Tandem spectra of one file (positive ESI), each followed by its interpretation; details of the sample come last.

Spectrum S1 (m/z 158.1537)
over 50%	158.1538 [precursor]
10 to 50%	87.0553, 102.0913 [C5H12NO+ loss of C4H8], 112.1120 [C7H14N+ loss of C2H6O]
up to 10%	57.0701 [C4H9+ loss of C5H11NO], 59.0606, 60.0446 [C2H6NO+ loss of C7H14], 71.0604, 72.0444 [C3H6NO+ loss of C6H14], 72.0808 [C4H10N+ loss of C5H10O], 86.0963 [C5H12N+ loss of C4H8O], 95.0855 [C7H11+ loss of C2H9NO], 97.0648, 99.0556, 100.0393, 100.0757 [C5H10NO+ loss of C4H10], 117.9595, 118.0279
Call: C9H20NO+; most likely C9H19NO as [M+H]+. No structure assigned. Eluted at 9.7 min.

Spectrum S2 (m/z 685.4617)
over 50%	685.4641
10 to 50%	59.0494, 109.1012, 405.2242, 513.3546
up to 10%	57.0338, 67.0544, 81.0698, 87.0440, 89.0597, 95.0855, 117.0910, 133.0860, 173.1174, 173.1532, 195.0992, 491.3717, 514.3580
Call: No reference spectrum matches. No formula scored well. By mass alone: 173.1532 C10H21O2+, 173.1174 C9H17O3+, 133.0860 C6H13O3+, 117.0910 C6H13O2+, 109.1012 C8H13+, 95.0855 C7H11+, 89.0597 C4H9O2+, 87.0440 C4H7O2+, 81.0698 C6H9+, 67.0544 C5H7+, 59.0494 C3H7O+, 57.0338 C3H5O+. Eluted at 9.6 min.

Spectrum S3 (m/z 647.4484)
over 50%	647.4484 [precursor]
10 to 50%	59.0494 [C3H7O+], 391.2047, 489.3557
up to 10%	57.0701 [C4H9+], 67.0543 [C5H7+], 71.0855 [C5H11+], 81.0698 [C6H9+], 89.0596, 95.0855 [C7H11+], 109.1010 [C8H13+], 117.0908 [C6H13O2+], 181.0833 [C8H14NaO3+], 195.0990 [C9H16NaO3+], 283.2625 [C18H35O2+], 391.2564, 475.3393 [C27H48NaO5+ loss of C9H16O3], 490.3577
Call: Tentative composition C36H64NaO8+. Eluted at 9.7 min.

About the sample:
Source given for the study: built environment
Acquired on: Q Exactive
Study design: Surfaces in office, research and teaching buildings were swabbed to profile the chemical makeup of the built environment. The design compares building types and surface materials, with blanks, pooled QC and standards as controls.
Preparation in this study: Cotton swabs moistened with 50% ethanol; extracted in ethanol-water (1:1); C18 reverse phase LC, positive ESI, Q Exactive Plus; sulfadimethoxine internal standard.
Surface location: elevator_callButton
Method: C18 positive ESI Q Exactive Plus
Extract: 50% ethanol
Setting: research building
Material: plastic surface swab
Project: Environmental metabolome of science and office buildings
Keywords: built environment
